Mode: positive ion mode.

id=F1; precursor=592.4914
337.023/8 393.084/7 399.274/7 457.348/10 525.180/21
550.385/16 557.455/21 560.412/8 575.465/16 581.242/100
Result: Tentative composition C36H66NO5+. This scan alone may not settle the call. Some main peaks are unassigned, so the spectrum may be mixed. It comes off at 157 s.

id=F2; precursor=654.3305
393.085/11(C15H23O8P2+) 525.178/25(C25H35O8P2+) 581.240/74(C29H43O8P2+ (C4H11N lost)) 637.302/100(C33H51O8P2+ (NH3 lost)) 638.364/23
638.947/21 639.144/32 639.337/14 639.545/10 654.329/15(C33H54NO8P2+ (precursor))
Result: Tentative composition C33H54NO8P2+. The call may need more than this one scan. It comes off at 158 s.
Chance of each structure for C33H50O8P2 [M+NH4]+: CC(C)(C)c1ccc(OP2(=O)OCC3(CO2)COP(=O)(Oc2ccc(C(C)(C)C)cc2C(C)(C)C)OC3)c(C(C)(C)C)c1 (34%); other (66%)

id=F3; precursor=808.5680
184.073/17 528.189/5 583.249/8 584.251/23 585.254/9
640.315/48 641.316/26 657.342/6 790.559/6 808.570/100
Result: Tentative composition C42H83NO11P+. It comes off at 158 s.

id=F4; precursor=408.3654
89.061/13 133.085/42 149.022/25 151.097/7(C6H15O4+) 177.113/10
195.122/100(C8H19O5+) 391.285/5 391.345/29 408.369/22(C22H50NO5+ (precursor))
Result: [M+NH4]+ of C22H46O5; a weak lead is 2-[2-[2-(2-tetradecoxyethoxy)ethoxy]ethoxy]ethanol, CCCCCCCCCCCCCCOCCOCCOCCOCCO or something close to it. It comes off at 159 s.
Chance of each structure for C22H46O5 [M+NH4]+: 2-[2-[2-(2-tetradecoxyethoxy)ethoxy]ethoxy]ethanol, CCCCCCCCCCCCCCOCCOCCOCCOCCO (60%); other (40%)

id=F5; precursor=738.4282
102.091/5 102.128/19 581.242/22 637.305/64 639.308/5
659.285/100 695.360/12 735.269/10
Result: Small ions: 102.128 C6H16N+, 102.091 C5H12NO+. It comes off at 161 s.

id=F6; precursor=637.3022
337.024/6 393.087/6(C15H23O8P2+) 469.118/4(C21H27O8P2+) 525.181/22(C25H35O8P2+) 581.242/76(C29H43O8P2+ (C4H8 lost))
637.304/100(C33H51O8P2+ (precursor))
Result: Tentative composition C33H51O8P2+. Another ion of the same compound would help confirm this. It comes off at 165 s.

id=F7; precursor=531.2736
119.086/60(C9H11+) 133.064/13(C9H9O+) 235.148/3(C18H19+) 263.127/10(C15H19O4+) 307.117/5(C16H19O6+)
397.200/10(C24H29O5+) 411.179/7(C24H27O6+) 531.273/100(C33H39O6+ (precursor))
Result: Tentative composition C33H39O6+. Another ion of the same compound would help confirm this. It comes off at 167 s.

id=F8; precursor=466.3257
239.147/5 265.252/3(C18H33O+) 294.315/34(C20H40N+) 312.325/16(C20H42NO+) 379.281/51
392.292/4(C20H43NO4P+ (C3H6O2 lost)) 423.303/3 431.350/2 448.318/16(C23H47NO5P+ (H2O lost)) 466.328/100(C23H49NO6P+ (precursor))
Result: Likely formula C23H48NO6P ([M+H]+, ion C23H49NO6P+). This scan alone may not settle the call. It comes off at 177 s.

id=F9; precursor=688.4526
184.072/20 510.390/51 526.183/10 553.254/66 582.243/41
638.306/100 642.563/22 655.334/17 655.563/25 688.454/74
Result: Tentative composition C36H67NO9P+. Some main peaks are unassigned, so the spectrum may be mixed. It comes off at 180 s.

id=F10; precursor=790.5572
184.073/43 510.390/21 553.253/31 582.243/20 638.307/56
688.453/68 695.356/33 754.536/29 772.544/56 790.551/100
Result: Mass differences fit H2O to 772.544, 2 H2O to 754.536. It comes off at 181 s.

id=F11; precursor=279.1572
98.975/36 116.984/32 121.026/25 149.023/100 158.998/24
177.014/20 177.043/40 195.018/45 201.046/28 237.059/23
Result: Likely formula C16H22O4 ([M+H]+, ion C16H23O4+). Some main peaks are unassigned, so the spectrum may be mixed. It comes off at 182 s.

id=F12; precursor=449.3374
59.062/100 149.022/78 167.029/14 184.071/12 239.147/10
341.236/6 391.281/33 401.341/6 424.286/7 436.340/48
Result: Composition C26H45N2O4+; not identified further. Another ion of the same compound would help confirm this. Some main peaks are unassigned, so the spectrum may be mixed. It comes off at 185 s.

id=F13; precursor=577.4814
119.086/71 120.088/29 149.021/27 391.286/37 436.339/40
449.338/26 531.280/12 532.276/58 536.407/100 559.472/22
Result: Tentative composition C36H65O5+. Some main peaks are unassigned, so the spectrum may be mixed. It comes off at 185 s.

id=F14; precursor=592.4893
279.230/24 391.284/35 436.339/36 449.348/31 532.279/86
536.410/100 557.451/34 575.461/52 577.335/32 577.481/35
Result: Tentative composition C36H66NO5+. This scan alone may not settle the call. It comes off at 185 s.

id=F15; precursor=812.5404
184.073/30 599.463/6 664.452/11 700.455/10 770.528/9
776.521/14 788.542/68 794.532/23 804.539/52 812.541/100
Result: Tentative composition C44H79NO10P+. It comes off at 186 s.

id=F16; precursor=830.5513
184.073/20(C5H15NO4P+) 650.438/2(C33H65NO9P+) 776.521/4(C44H75NO8P+ (3 H2O lost)) 788.540/6(C42H79NO10P+ (C2H2O lost)) 794.532/9(C44H77NO9P+ (2 H2O lost))
804.541/8(C42H79NO11P+ (C2H2 lost)) 812.541/36(C44H79NO10P+ (H2O lost)) 822.582/42 830.553/100(C44H81NO11P+ (precursor))
Result: Tentative composition C44H81NO11P+. This scan alone may not settle the call. It comes off at 187 s.

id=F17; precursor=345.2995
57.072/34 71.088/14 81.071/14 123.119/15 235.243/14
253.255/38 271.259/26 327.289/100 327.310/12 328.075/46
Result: Composition C20H41O4+; not identified further. This scan alone may not settle the call. It comes off at 187 s.

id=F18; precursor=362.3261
57.072/7 71.086/5(C5H11+) 253.251/22(C17H33O+) 271.261/5(C17H35O2+ (C3H9NO2 lost)) 327.288/100(C20H39O3+ (H2O + NH3 lost))
345.299/45(C20H41O4+ (NH3 lost)) 351.307/30 362.325/6(C20H44NO4+ (precursor))
Result: Probably MG 17:0, C20H40O4, as [M+NH4]+. It comes off at 190 s.

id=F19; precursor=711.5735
184.072/6 367.281/100(C20H40NaO4+) 678.468/39 690.466/12 711.573/7(C40H80NaO8+ (precursor))
Result: Probably MG 17:0, C20H40O4, as [2M+Na]+. Another ion of the same compound would help confirm this. It comes off at 191 s.

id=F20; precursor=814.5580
184.073/14(C5H15NO4P+) 367.281/19(C22H39O4+) 678.468/7 690.468/2(C36H69NO9P+) 711.572/2
714.469/1(C38H69NO9P+) 778.534/7(C44H77NO8P+ (2 H2O lost)) 796.546/20(C44H79NO9P+ (H2O lost)) 814.556/100(C44H81NO10P+ (precursor))
Result: Tentative composition C44H81NO10P+. It comes off at 191 s.

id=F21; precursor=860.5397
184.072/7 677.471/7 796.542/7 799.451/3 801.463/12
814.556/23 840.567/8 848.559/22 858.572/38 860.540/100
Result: Tentative composition C46H80NNaO10P+. It comes off at 192 s.

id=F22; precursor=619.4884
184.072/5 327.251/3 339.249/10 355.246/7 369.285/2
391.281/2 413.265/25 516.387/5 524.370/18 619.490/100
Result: Tentative composition C36H68NaO6+. Another ion of the same compound would help confirm this. It comes off at 193 s.

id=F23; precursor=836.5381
184.072/8 413.264/3 524.371/2 619.488/27 653.473/8
777.465/10(C41H71NaO10P+ (C3H9N lost)) 783.575/3 818.527/4(C44H78NNaO9P+ (H2O lost)) 828.536/39 836.542/100(C44H80NNaO10P+ (precursor))
Result: Tentative composition C44H80NNaO10P+. It comes off at 193 s.

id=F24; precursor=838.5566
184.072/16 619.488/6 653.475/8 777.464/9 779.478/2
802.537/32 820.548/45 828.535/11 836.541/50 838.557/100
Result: Mass differences fit H2O to 820.548, 2 H2O to 802.537. It comes off at 193 s.

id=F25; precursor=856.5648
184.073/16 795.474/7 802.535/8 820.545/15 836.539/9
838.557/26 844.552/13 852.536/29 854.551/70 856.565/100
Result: Mass differences fit H2O to 838.557, 2 H2O to 820.545, 3 H2O to 802.535. It comes off at 194 s.

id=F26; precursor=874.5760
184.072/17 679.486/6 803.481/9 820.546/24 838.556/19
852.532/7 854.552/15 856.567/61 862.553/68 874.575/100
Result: Mass differences fit H2O to 856.567, 2 H2O to 838.556, 3 H2O to 820.546. It comes off at 194 s.

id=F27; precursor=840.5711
184.074/24(C5H15NO4P+) 798.551/7 804.551/44(C46H79NO8P+ (2 H2O lost)) 806.552/19 822.568/100(C46H81NO9P+ (H2O lost))
840.572/83(C46H83NO10P+ (precursor))
Result: Tentative composition C46H83NO10P+. Another ion of the same compound would help confirm this. It comes off at 197 s.

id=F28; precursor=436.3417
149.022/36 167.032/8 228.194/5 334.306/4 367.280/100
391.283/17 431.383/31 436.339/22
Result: Composition C26H46NO4+; not identified further. This scan alone may not settle the call. Some main peaks are unassigned, so the spectrum may be mixed. It comes off at 199 s.

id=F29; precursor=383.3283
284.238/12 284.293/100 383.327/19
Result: Tentative formulas, best first: C22H43N2O3+ (60% of fragment height). It comes off at 208 s.

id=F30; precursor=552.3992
104.110/4 184.072/27(C5H15NO4P+) 284.238/10(C20H30N+) 284.295/100(C18H38NO+) 383.332/33(C27H43O+)
503.370/64 552.400/65(C28H59NO7P+ (precursor))
Result: A weak lead: LPC 20:0 or its isomer PC O-20:0, C28H58NO7P, [M+H]+. This scan alone may not settle the call. It comes off at 208 s.

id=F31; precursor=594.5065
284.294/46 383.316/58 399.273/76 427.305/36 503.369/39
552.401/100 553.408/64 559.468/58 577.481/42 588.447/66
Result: Tentative composition C36H68NO5+. It comes off at 209 s.

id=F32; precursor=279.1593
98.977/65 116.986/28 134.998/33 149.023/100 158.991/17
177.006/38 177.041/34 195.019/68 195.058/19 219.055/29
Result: Likely formula C16H22O4 ([M+H]+, ion C16H23O4+). Some main peaks are unassigned, so the spectrum may be mixed. It comes off at 213 s.

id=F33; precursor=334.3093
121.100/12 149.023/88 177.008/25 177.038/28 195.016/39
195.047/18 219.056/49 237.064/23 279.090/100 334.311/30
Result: Tentative composition C22H40NO+. This scan alone may not settle the call. Some main peaks are unassigned, so the spectrum may be mixed. It comes off at 213 s.

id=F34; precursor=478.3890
88.112/26(C5H14N+) 149.023/77(C8H5O3+) 167.032/15 191.072/8 209.079/15(C11H13O4+)
279.161/12 391.284/58(C24H39O4+ (C5H13N lost)) 413.265/100 436.345/26 478.395/5
Result: Tentative composition C29H52NO4+. This scan alone may not settle the call. It comes off at 214 s.

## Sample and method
Sample origin: Homo sapiens
Material: plasma
Study: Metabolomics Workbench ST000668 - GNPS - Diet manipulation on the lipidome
